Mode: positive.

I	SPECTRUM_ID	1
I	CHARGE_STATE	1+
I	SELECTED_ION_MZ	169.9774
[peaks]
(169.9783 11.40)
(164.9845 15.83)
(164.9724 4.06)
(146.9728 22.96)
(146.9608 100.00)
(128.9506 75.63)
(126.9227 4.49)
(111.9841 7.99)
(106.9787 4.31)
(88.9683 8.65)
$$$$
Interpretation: Likely inorganic or metal-containing ion. (p = 0.80). Retention 393 s.

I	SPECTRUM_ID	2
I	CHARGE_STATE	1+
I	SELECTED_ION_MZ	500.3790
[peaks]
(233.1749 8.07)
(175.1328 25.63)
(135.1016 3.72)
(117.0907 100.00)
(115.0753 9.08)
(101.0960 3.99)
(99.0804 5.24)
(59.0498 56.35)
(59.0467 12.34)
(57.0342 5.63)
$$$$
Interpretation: [M+NH4]+ of C24H50O9, probably PPG (8), CC(O)COC(C)COC(C)COC(C)COC(C)COC(C)COC(C)COC(C)CO. Likely class: Organooxygen compounds. (p = 0.85). Retention 428 s.
Peak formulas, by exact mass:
- m/z 57.0342 C3H5O+
- m/z 59.0498 C3H7O+
- m/z 99.0804 C6H11O+
- m/z 115.0753 C6H11O2+
- m/z 117.0907 C6H13O2+
- m/z 175.1328 C9H19O3+
- m/z 233.1749 C12H25O4+
Candidates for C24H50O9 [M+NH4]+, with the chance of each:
- PPG (8), CC(O)COC(C)COC(C)COC(C)COC(C)COC(C)COC(C)COC(C)CO 85%
- other 15%

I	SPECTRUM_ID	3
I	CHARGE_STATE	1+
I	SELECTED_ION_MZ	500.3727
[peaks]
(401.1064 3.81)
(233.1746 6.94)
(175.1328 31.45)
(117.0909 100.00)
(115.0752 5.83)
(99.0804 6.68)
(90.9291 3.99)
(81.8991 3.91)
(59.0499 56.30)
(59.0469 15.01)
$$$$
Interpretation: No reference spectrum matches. No formula scored well. Retention 426 s.

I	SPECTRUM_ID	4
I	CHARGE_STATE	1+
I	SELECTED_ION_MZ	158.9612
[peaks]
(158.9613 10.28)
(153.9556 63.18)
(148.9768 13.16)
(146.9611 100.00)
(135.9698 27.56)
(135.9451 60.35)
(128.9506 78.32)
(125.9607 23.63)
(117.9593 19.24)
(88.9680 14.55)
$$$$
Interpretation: Likely inorganic or metal-containing ion. (p = 0.80). Retention 408 s.

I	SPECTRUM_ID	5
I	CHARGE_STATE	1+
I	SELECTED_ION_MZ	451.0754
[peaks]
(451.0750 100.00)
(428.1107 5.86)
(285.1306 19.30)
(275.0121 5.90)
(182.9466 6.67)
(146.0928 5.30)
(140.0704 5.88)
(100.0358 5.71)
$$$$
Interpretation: Tentatively Capravirine, CC(C)c1nc(COC(N)=O)n(Cc2ccncc2)c1Sc1cc(Cl)cc(Cl)c1 (C20H20Cl2N4O2S, [M+H]+). (p = 0.53). Retention 401 s.
Peak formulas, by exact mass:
- m/z 140.0704 C7H10NO2+
- m/z 146.0928 C5H12N3O2+
- m/z 285.1306 C18H21OS+
- m/z 451.0750 C20H21Cl2N4O2S+ (precursor)
Candidates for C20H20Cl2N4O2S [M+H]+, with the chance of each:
- Capravirine, CC(C)c1nc(COC(N)=O)n(Cc2ccncc2)c1Sc1cc(Cl)cc(Cl)c1 53%
- other 47%

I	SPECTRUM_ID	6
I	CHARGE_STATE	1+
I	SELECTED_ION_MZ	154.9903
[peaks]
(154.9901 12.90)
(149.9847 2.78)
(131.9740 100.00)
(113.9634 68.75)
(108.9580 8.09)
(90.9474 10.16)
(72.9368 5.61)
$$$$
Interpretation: Likely inorganic or metal-containing ion. (p = 0.80). Retention 424 s.

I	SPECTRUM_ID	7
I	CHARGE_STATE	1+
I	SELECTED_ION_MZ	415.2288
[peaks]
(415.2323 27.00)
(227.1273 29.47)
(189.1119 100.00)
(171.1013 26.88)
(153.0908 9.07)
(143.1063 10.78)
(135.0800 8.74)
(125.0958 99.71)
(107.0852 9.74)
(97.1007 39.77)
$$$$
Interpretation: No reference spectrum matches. No formula scored well. Retention 417 s.

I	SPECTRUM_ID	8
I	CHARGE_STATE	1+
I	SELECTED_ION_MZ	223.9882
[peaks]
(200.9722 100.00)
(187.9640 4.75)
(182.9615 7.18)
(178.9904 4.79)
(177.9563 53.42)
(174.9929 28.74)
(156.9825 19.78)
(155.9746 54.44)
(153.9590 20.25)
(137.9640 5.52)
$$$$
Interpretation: Likely inorganic or metal-containing ion. (p = 0.80). Retention 416 s.

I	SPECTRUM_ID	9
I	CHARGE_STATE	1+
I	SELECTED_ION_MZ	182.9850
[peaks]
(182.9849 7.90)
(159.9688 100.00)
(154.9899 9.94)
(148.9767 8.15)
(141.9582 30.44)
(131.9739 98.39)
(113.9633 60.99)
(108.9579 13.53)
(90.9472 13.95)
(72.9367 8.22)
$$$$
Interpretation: Likely inorganic or metal-containing ion. (p = 0.80). Retention 406 s.

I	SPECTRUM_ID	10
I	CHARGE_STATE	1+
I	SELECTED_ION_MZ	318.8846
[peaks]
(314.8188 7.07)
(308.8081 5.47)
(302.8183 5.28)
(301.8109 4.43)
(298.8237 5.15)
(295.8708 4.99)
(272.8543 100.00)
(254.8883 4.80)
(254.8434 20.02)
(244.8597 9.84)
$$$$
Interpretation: Likely inorganic or metal-containing ion. (p = 0.80). Retention 404 s.

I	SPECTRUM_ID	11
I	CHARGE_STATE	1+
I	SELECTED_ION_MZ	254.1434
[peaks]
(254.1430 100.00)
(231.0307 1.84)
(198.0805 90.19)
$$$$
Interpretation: [M+H]+ of C11H19N5S, probably Irgarol, CSc1nc(NC2CC2)nc(NC(C)(C)C)n1. (p = 0.83). Retention 419 s.
Peak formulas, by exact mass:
- m/z 198.0805 C7H12N5S+ (piece *Nc1nc(NC2CC2)nc(SC)n1)
- m/z 254.1430 C11H20N5S+ (precursor)
Candidates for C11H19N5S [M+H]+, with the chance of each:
- Irgarol, CSc1nc(NC2CC2)nc(NC(C)(C)C)n1 83%
- other 17%

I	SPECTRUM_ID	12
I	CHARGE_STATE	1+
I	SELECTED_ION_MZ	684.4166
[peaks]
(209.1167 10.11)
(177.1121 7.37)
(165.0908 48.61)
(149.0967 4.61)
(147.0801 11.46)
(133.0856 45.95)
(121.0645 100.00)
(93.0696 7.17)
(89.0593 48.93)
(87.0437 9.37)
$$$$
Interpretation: Tentatively OCCOCCOCCOCCOCCOCCOCCOCCOCCOCCOCCOCCOCCOc1ccccc1 (C32H58O14, [M+NH4]+). Likely class: Phenol ethers. (p = 0.60). Retention 394 s.
Peak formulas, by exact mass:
- m/z 87.0437 C4H7O2+
- m/z 89.0593 C4H9O2+
- m/z 93.0696 C7H9+
- m/z 121.0645 C8H9O+
- m/z 133.0856 C6H13O3+
- m/z 147.0801 C10H11O+
- m/z 165.0908 C10H13O2+
- m/z 177.1121 C8H17O4+
- m/z 209.1167 C12H17O3+
Candidates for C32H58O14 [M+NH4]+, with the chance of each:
- OCCOCCOCCOCCOCCOCCOCCOCCOCCOCCOCCOCCOCCOc1ccccc1 60%
- other 40%

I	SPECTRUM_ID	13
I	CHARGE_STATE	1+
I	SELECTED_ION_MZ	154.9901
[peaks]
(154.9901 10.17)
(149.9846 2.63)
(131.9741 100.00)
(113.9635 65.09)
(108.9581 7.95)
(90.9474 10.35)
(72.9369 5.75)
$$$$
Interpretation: Likely inorganic or metal-containing ion. (p = 0.80). Retention 400 s.

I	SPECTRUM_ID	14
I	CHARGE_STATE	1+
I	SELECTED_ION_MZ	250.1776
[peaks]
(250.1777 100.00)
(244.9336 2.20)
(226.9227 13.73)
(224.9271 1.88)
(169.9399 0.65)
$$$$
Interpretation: Composition C13H25NNaO2+; not identified further. This ion alone may not settle the call. Retention 429 s.

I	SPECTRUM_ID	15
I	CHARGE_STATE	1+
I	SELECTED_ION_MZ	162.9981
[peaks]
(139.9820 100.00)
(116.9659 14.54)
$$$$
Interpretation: Likely inorganic or metal-containing ion. (p = 0.80). Retention 414 s.

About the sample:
Acquired on: LTQ Orbitrap Elite
Study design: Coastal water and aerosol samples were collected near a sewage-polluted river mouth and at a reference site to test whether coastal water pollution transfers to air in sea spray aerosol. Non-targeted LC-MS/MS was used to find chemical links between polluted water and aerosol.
Sample: run type: blank
Dataset: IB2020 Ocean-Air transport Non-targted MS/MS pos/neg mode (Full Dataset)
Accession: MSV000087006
